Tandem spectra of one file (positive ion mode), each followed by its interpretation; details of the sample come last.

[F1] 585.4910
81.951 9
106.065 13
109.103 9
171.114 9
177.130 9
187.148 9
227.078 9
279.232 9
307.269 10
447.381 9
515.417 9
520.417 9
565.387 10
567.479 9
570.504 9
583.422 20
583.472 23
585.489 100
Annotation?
Best ion formula, uncertain: C38H65O4+. A better scan would help confirm this. It comes off at 12.2 min.

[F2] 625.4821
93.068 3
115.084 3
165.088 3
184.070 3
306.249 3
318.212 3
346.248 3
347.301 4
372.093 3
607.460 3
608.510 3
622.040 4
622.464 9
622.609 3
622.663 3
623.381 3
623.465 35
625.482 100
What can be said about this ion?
Best ion formula, uncertain: C40H65O5+. A better scan would help confirm this. It comes off at 12.2 min.

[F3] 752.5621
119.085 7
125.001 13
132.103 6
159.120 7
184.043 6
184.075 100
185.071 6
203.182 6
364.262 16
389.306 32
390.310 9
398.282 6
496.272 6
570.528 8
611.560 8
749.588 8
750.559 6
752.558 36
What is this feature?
Best ion formula, uncertain: C43H79NO7P+. It comes off at 12.2 min.
Assigned peaks: m/z 119.085 C9H11+ | m/z 184.075 C12H10NO+ | m/z 389.306 C25H41O3+ | m/z 752.558 C43H79NO7P+ precursor

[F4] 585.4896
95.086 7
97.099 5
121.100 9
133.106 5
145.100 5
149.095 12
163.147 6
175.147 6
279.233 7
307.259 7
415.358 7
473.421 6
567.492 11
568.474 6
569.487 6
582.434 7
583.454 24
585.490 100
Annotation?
Best ion formula, uncertain: C38H65O4+. It comes off at 12.2 min.

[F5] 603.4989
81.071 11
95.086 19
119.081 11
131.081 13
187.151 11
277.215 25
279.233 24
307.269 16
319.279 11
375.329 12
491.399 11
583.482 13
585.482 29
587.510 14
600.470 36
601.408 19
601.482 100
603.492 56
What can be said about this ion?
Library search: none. No confident formula. By mass alone: 131.081 C5H11N2O2+, 119.081 C4H11N2O2+, 95.086 C7H11+. It comes off at 12.2 min.

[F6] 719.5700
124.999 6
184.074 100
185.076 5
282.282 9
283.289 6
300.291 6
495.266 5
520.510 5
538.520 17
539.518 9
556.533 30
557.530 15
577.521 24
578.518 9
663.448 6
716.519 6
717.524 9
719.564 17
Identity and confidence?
Best ion formula, uncertain: C39H80N2O7P+. A better scan would help confirm this. It comes off at 12.2 min.

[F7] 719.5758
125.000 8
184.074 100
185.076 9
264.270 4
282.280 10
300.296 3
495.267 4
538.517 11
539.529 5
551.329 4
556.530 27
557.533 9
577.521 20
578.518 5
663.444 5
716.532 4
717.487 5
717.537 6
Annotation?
Tentatively the lipid SM 34:1;O3 (C39H79N2O7P, [M+H]+). Estimated probability 0.68. It comes off at 12.2 min.
Assigned peaks: m/z 125.000 C2H6O4P+ | m/z 184.074 C5H15NO4P+ | m/z 538.517 C34H68NO3+ | m/z 556.530 C34H70NO4+

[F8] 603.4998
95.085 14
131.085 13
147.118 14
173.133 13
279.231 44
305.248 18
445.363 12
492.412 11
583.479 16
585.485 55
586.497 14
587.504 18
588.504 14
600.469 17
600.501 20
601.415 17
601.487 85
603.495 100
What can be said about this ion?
Best ion formula, uncertain: C38H67O5+. It comes off at 12.2 min.

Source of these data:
Organism or sample type: Mus musculus
MS platform: maXis
Preparation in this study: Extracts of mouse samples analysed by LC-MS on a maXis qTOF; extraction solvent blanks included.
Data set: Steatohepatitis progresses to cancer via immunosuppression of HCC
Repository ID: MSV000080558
